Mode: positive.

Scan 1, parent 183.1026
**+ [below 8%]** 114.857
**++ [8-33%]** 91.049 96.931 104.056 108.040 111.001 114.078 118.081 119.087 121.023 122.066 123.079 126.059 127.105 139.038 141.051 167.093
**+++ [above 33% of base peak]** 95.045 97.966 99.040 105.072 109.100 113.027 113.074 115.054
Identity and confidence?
Tentative composition C10H15O3+. Some main peaks are unassigned, so the spectrum may be mixed. It comes off at 2435 s.

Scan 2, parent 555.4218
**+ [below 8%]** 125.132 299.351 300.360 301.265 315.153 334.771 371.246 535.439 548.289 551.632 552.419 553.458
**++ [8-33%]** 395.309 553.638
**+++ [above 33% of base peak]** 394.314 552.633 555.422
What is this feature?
Tentative composition C30H60NaO7+. Another ion of the same compound would help confirm this. Some main peaks are unassigned, so the spectrum may be mixed. It comes off at 1995 s.

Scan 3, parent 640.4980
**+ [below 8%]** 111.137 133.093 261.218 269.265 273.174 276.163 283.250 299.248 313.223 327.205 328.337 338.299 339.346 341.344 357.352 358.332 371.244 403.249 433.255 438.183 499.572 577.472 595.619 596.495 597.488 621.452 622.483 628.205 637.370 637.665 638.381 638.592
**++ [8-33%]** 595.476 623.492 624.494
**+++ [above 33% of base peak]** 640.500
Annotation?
Neutral losses: H2O to 622.483, HNCO to 597.488, CH3NO to 595.476. Tentative formulas, best first: C40H66NO5+ 0.10. It comes off at 2012 s.

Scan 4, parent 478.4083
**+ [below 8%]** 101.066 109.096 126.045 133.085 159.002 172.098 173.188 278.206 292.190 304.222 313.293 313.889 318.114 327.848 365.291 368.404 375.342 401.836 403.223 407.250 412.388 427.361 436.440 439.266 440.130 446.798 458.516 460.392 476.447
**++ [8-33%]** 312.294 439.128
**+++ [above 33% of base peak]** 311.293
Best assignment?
C26H56NO6+; most likely C26H52O6 as [M+NH4]+. No structure assigned. Some main peaks are unassigned, so the spectrum may be mixed. It comes off at 2014 s.

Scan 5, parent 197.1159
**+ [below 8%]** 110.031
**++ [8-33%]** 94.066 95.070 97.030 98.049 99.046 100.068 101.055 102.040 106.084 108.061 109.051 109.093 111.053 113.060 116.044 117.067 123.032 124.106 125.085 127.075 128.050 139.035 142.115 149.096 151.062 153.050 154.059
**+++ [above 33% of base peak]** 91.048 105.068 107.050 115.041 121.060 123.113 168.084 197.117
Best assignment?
Unassigned. It comes off at 2472 s.

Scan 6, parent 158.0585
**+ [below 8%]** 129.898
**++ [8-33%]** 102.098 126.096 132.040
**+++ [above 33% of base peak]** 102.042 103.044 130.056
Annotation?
Tentative composition C8H9NNaO+. Another ion of the same compound would help confirm this. Some main peaks are unassigned, so the spectrum may be mixed. It comes off at 2414 s.

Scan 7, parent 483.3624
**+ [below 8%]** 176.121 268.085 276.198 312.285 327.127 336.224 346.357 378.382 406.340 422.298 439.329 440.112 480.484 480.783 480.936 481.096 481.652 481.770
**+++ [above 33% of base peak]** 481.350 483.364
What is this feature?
Tentative composition C26H52NaO6+. Another ion of the same compound would help confirm this. It comes off at 2012 s.

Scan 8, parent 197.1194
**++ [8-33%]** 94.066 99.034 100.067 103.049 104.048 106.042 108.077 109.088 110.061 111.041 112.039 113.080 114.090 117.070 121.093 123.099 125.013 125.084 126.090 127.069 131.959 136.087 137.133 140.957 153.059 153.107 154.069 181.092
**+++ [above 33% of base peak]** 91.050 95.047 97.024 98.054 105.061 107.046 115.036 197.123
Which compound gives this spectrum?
Fragments with one fitting formula: 137.133 C10H17+. It comes off at 2428 s.

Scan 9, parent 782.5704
**++ [8-33%]** 262.168 277.712 283.256 293.227 [C22H29+] 295.189 [C17H27O4+] 299.746 303.180 309.270 324.221 327.152 330.256 341.341 [C22H45O2+] 352.232 354.211 361.233 [C22H33O4+] 396.772 419.256 444.828 447.289 561.892 667.383 678.439 679.933
**+++ [above 33% of base peak]** 251.188 273.187 294.211 314.734 315.241 317.213 355.222 368.260 389.234 463.272 488.427 [C28H58NO5+] 500.388 739.614
Annotation?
Tentative composition C44H81NO8P+. It comes off at 2103 s.

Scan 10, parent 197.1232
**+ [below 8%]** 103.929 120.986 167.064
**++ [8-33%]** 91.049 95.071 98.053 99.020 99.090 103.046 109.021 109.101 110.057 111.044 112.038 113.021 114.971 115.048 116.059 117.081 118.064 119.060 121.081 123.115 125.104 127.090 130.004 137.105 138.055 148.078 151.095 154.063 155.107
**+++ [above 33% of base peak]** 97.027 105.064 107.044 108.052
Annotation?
Fragments with one fitting formula: 105.064 C3H9N2O2+, 99.090 C5H11N2+. It comes off at 2453 s.

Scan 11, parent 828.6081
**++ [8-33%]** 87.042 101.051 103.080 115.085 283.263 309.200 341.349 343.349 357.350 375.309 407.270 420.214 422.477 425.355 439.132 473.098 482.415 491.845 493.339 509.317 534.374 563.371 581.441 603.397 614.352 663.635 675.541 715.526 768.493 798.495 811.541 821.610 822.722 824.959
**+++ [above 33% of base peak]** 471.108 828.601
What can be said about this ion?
Fragments with one fitting formula: 115.085 C5H11N2O+, 87.042 C4H7O2+. It comes off at 1947 s.

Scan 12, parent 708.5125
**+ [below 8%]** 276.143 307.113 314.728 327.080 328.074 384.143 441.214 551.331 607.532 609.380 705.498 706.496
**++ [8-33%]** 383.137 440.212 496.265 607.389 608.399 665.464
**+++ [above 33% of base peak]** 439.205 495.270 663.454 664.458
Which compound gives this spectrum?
Neutral losses: C2H7N to 663.454. Tentative formulas, best first: C37H75NO9P+ 0.08. It comes off at 2049 s.

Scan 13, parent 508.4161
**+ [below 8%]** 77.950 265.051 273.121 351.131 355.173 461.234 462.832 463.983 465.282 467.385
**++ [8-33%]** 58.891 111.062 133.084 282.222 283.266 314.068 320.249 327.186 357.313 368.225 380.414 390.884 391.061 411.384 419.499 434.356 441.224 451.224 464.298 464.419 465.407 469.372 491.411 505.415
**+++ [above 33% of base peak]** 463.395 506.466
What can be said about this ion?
Neutral losses: HNCO to 465.407, CH3NO to 463.395. It comes off at 2028 s.

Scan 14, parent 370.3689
**++ [8-33%]** 297.289 368.424
**+++ [above 33% of base peak]** 296.293 [C19H38NO+]
What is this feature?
Tentative composition C23H48NO2+. It comes off at 2016 s.

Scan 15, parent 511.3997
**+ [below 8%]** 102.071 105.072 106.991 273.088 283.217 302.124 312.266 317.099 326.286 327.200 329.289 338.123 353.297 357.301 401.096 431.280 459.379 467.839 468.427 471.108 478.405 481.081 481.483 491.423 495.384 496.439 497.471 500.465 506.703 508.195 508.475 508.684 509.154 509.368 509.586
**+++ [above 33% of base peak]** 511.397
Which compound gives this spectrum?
Tentative composition C28H56NaO6+. Another ion of the same compound would help confirm this. It comes off at 1996 s.

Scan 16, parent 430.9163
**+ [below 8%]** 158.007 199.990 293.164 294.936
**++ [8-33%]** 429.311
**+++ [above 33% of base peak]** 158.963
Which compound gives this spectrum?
Reads as inorganic or metal-containing ion. It comes off at 2401 s.

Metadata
Organism: Bacteria (unidentified marine isolate)
Instrument: micrOTOF-Q II
Preparation in this study: Cultures in A1 liquid medium extracted with ethyl acetate; reverse phase C18 LC-MS on micrOTOF-Q II, electrospray positive mode.
Run details: medium: A1 liquid medium; method: C18 reverse phase, ESI positive, micrOTOF-Q II; material: bacterial culture extract; extract: ethyl acetate; insecticidal activity class: C
Project: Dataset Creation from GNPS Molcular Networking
